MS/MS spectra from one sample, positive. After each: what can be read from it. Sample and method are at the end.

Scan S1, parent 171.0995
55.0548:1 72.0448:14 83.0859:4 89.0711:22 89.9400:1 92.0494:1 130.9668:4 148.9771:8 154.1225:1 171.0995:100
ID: Best ion formula, uncertain: C7H16NaO3+. Another ion of the same compound would help confirm this. Eluted at 1.7 min.

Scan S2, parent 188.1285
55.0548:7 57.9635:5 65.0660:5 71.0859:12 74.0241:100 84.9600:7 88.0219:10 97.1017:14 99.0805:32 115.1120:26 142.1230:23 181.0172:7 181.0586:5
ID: Tentatively 2-amino-4-oxononanoic acid, CCCCCC(=O)CC(N)C(=O)O (C9H17NO3, [M+H]+). Class: Carboxylic acids and derivatives. Eluted at 1.6 min.
Fragment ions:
  142.1230 C8H16NO+ loss of CH2O2
  115.1120 C7H15O+ loss of C2H3NO2
  99.0805 C6H11O+ loss of C3H7NO2
  97.1017 C7H13+ loss of C2H5NO3
  74.0241 C2H4NO2+
  71.0859 C5H11+
  55.0548 C4H7+
Possible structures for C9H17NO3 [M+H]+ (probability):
  2-amino-4-oxononanoic acid, CCCCCC(=O)CC(N)C(=O)O: 0.68
  other: 0.32

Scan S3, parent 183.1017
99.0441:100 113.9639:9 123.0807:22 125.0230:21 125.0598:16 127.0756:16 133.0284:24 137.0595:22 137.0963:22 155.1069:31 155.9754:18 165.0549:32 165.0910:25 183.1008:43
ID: Likely formula C10H14O3 ([M+H]+, ion C10H15O3+). Eluted at 1.4 min.
Fragment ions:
  183.1008 precursor
  165.0910 C10H13O2+ loss of H2O
  155.1069 C9H15O2+ loss of CO
  137.0963 C9H13O+ loss of CH2O2
  137.0595 C8H9O2+ loss of C2H6O
  127.0756 C7H11O2+ loss of C3H4O
  125.0598 C7H9O2+ loss of C3H6O
  125.0230 C6H5O3+ loss of C4H10
  123.0807 C8H11O+ loss of C2H4O2
  99.0441 C5H7O2+ loss of C5H8O

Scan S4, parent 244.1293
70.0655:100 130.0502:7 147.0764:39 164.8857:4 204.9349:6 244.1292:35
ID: Likely Pro-Gln, NC(=O)CCC(NC(=O)C1CCCN1)C(=O)O or a close isomer (C10H17N3O4, [M+H]+). Eluted at 1.5 min.
Fragment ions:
  244.1292 precursor
  147.0764 C5H11N2O3+ loss of C5H7NO
  130.0502 C5H8NO3+
  70.0655 C4H8N+
Possible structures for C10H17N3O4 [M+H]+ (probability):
  Pro-Gln, NC(=O)CCC(NC(=O)C1CCCN1)C(=O)O: 0.82
  other: 0.18

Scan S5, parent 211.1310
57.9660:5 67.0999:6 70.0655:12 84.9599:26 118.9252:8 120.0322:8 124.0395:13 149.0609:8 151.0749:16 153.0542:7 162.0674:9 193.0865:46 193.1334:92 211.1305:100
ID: Unassigned. Eluted at 1.7 min.

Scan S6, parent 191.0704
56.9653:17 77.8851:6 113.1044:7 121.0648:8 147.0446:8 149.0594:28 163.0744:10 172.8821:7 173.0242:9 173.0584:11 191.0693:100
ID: Best ion formula, uncertain: C11H11O3+. Eluted at 1.5 min.

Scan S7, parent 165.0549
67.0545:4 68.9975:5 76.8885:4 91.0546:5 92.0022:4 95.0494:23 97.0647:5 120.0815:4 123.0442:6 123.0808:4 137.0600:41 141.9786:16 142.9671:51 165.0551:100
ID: Best ion formula, uncertain: C9H9O3+. Eluted at 1.7 min.
Fragment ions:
  165.0551 precursor
  137.0600 C8H9O2+ loss of CO
  123.0442 C7H7O2+ loss of C2H2O
  95.0494 C6H7O+ loss of C3H2O2
  91.0546 C7H7+ loss of C2H2O3
  68.9975 C3HO2+ loss of C6H8O
  67.0545 C5H7+ loss of C4H2O3

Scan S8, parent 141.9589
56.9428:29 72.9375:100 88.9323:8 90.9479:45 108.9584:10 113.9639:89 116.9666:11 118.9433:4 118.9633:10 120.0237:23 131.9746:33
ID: Likely inorganic or metal-containing ion. Eluted at 1.9 min.

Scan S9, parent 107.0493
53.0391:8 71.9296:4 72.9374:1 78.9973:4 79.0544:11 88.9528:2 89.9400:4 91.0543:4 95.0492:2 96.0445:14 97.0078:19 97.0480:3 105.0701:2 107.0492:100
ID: The ion is C7H7O+. Eluted at 1.5 min.

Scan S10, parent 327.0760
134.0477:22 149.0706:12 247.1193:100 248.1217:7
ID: Best ion formula, uncertain: C12H15N4O5S+. Eluted at 1.4 min.
Fragment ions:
  247.1193 C12H15N4O2+ loss of SO3
  149.0706 C8H9N2O+
  134.0477 C7H6N2O+•

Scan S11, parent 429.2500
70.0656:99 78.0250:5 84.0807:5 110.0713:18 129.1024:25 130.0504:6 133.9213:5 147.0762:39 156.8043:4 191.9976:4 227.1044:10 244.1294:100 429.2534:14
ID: By mass alone: 147.0762 C5H11N2O3+, 130.0504 C5H8NO3+, 129.1024 C6H13N2O+, 110.0713 C5H8N3+, 84.0807 C5H10N+, 70.0656 C4H8N+. Formula candidates: C23H33N4O4+ (75% of fragment height). Eluted at 1.3 min.

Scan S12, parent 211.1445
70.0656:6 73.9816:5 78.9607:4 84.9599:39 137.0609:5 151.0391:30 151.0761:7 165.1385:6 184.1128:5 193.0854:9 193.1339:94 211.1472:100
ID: Losses from the precursor: H2O to 193.1339. By mass alone: 165.1385 C10H17N2+, 151.0761 C9H11O2+, 70.0656 C4H8N+. Eluted at 1.7 min.

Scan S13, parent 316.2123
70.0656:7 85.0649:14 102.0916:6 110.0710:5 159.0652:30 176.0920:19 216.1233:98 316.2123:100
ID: Tentatively COC(=O)CCC(=O)OCCN1C(C)(C)CC(O)CC1(C)C (C16H29NO5, [M+H]+). Eluted at 1.4 min.
Fragment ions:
  316.2123 precursor
  216.1233 C10H18NO4+
  176.0920 C7H14NO4+
  159.0652 C7H11O4+
  102.0916 C5H12NO+
  85.0649 C5H9O+
  70.0656 C4H8N+
Possible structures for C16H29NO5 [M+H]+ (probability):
  COC(=O)CCC(=O)OCCN1C(C)(C)CC(O)CC1(C)C: 0.64
  C=C(CC(=O)OC)OOCCN1C(C)(C)CC(O)CC1(C)C: 0.06
  COC(=O)CCC(=O)OCCN1C(C)(C)CCC(O)C1(C)C: 0.03
  other: 0.27

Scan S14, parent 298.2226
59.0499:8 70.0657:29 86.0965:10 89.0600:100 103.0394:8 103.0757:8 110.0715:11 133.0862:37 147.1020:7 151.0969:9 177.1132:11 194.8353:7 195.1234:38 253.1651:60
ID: Best ion formula, uncertain: C13H32NO6+. Eluted at 1.9 min.
Fragment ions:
  253.1651 C11H25O6+ loss of C2H7N
  195.1234 C8H19O5+
  151.0969 C6H15O4+
  147.1020 C7H15O3+
  133.0862 C6H13O3+
  103.0757 C5H11O2+
  103.0394 C4H7O3+
  89.0600 C4H9O2+
  59.0499 C3H7O+

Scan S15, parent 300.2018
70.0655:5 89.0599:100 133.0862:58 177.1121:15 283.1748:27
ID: Tentatively Hexaethylene glycol, OCCOCCOCCOCCOCCOCCO (C12H26O7, [M+NH4]+). Class: Organooxygen compounds. Eluted at 1.8 min.
Fragment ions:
  283.1748 C12H27O7+ loss of NH3
  133.0862 C6H13O3+
  89.0599 C4H9O2+
Possible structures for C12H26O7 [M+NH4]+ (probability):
  Hexaethylene glycol, OCCOCCOCCOCCOCCOCCO: 0.61
  other: 0.39

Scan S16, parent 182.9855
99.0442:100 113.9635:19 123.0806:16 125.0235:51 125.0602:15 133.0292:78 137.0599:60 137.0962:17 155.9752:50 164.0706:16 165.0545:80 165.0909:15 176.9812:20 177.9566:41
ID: Reads as iron adduct ion (FeC5H7N2O2+). This scan alone may not settle the call. Eluted at 1.4 min.

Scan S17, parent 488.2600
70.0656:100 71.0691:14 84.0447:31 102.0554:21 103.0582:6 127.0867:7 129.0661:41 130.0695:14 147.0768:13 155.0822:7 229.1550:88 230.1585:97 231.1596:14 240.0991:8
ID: By mass alone: 155.0822 C7H11N2O2+, 147.0768 C5H11N2O3+, 129.0661 C5H9N2O2+, 127.0867 C6H11N2O+, 102.0554 C4H8NO2+, 84.0447 C4H6NO+, 70.0656 C4H8N+. Eluted at 1.6 min.

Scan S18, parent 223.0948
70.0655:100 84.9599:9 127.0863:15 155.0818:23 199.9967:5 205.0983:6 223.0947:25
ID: By mass alone: 155.0818 C7H11N2O2+, 70.0655 C4H8N+. Formula candidates: C8H11N6O2+ (71% of fragment height). Eluted at 1.5 min.

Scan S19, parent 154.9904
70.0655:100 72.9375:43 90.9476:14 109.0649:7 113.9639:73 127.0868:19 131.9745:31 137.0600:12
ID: Reads as iron adduct ion (FeC4H7N2O+). Eluted at 1.4 min.

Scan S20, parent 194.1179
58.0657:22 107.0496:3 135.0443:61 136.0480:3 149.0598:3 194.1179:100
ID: Tentatively (4-carboxyphenyl)methyl-trimethylazanium, C[N+](C)(C)Cc1ccc(C(=O)O)cc1 (C11H16NO2, [M]+). Eluted at 1.8 min.
Fragment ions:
  194.1179 precursor
  149.0598 C9H9O2+ loss of C2H7N
  135.0443 C8H7O2+ loss of C3H9N
  107.0496 C7H7O+ loss of C4H9NO
  58.0657 C3H8N+
Possible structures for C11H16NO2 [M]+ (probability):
  (4-carboxyphenyl)methyl-trimethylazanium, C[N+](C)(C)Cc1ccc(C(=O)O)cc1: 0.57
  (3-carboxyphenyl)methyl-trimethylazanium, C[N+](C)(C)Cc1cccc(C(=O)O)c1: 0.06
  other: 0.37

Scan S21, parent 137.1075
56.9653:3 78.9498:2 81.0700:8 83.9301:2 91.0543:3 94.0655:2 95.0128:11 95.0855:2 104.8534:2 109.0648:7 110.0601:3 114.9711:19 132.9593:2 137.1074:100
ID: Best ion formula, uncertain: C8H13N2+. May be an in-source fragment. Eluted at 1.4 min.

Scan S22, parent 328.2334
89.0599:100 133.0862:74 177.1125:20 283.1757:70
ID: Tentatively CCOCCOCCOCCOCCOCCOCCO (C14H30O7, [M+NH4]+). Class: Organooxygen compounds. Eluted at 1.8 min.
Fragment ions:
  283.1757 C12H27O7+ loss of C2H7N
  177.1125 C8H17O4+
  133.0862 C6H13O3+
  89.0599 C4H9O2+
Possible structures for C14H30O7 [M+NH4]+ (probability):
  CCOCCOCCOCCOCCOCCOCCO: 0.63
  other: 0.37

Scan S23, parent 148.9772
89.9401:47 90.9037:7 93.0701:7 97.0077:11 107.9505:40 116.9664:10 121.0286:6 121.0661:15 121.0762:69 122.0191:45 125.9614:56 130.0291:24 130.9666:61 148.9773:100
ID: Reads as iron adduct ion (FeC2H7NO3+). Eluted at 1.4 min.

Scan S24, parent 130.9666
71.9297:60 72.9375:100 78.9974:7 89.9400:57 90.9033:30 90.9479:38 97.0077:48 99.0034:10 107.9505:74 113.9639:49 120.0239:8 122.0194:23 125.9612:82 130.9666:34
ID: Reads as iron adduct ion (FeC2H5NO2+). Eluted at 1.7 min.

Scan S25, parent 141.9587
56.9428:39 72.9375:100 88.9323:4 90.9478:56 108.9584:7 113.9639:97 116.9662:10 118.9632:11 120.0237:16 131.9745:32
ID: Likely inorganic or metal-containing ion. Eluted at 1.3 min.

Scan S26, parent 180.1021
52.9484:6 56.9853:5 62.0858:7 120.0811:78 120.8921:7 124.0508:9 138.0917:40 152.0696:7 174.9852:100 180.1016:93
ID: Likely formula C10H13NO2 ([M+H]+, ion C10H14NO2+). Eluted at 1.4 min.
Fragment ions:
  180.1016 precursor
  138.0917 C8H12NO+ loss of C2H2O
  120.0811 C8H10N+ loss of C2H4O2
Possible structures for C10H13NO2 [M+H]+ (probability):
  2-(6-methyl-3-pyridinyl)ethyl acetate, CC(=O)OCCc1ccc(C)nc1: 0.20
  methyl 6-ethyl-3-methylpyridine-2-carboxylate, CCc1ccc(C)c(C(=O)OC)n1: 0.05
  2-(2H-azepin-5-yl)ethyl acetate, CC(=O)OCCC1=CC=NCC=C1: 0.05
  other: 0.70

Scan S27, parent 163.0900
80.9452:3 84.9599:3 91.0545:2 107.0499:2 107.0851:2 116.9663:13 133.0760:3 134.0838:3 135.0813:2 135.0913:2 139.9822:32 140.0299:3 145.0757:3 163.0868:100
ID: No confident match or formula. Eluted at 1.6 min.

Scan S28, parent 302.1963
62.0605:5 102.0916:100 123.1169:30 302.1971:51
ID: Tentatively CC1(C)CC(OC(=O)CCC(=O)O)CC(C)(C)N1CCO or a related isomer (C15H27NO5, [M+H]+). Eluted at 1.6 min.
Fragment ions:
  302.1971 precursor
  123.1169 C9H15+
  102.0916 C5H12NO+
  62.0605 C2H8NO+
Possible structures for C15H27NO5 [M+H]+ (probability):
  CC1(C)CC(OC(=O)CCC(=O)O)CC(C)(C)N1CCO: 0.41
  other: 0.59

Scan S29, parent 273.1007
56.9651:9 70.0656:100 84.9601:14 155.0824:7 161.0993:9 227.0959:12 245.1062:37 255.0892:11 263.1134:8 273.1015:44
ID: Losses from the precursor: H2O to 255.0892, CO to 245.1062, CH2O2 to 227.0959. By mass alone: 70.0656 C4H8N+. Formula candidates: C11H18N2O4P+ (58% of fragment height). Eluted at 1.7 min.

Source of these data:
Organism: Homo sapiens
MS platform: Q Exactive
Extract: 80% methanol
Time: 19:00 h
Material: saliva
Data set: SEED - Saliva Dataset
Accession: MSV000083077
